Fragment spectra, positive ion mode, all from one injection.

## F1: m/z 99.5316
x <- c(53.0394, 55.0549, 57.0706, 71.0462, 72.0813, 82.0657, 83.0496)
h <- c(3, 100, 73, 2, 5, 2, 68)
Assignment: No annotation. Retention 3.5 min.

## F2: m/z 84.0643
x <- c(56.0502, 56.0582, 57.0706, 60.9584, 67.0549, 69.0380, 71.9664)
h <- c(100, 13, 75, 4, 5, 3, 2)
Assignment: Unassigned. Retention 3.5 min.

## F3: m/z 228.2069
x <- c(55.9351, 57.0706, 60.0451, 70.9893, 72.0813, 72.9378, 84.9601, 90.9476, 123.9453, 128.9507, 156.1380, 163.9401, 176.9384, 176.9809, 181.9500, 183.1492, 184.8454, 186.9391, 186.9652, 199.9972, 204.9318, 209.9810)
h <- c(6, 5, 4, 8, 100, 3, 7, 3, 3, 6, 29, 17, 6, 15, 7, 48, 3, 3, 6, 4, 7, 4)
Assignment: Best ion formula, uncertain: C12H26N3O+. This spectrum alone may not be enough to confirm it. Retention 3.5 min.

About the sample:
MS platform: Q Exactive Plus
Preparation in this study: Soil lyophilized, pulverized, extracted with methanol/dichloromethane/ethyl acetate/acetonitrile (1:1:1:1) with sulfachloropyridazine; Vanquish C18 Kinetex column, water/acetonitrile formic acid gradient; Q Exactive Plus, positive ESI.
Setting: city: Choctaw
State: OK
Method: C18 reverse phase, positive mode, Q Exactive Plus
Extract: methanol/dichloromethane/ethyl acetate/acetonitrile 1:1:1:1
Material: backyard soil
Dataset: Universtiy of Oklahoma USA soils 2019
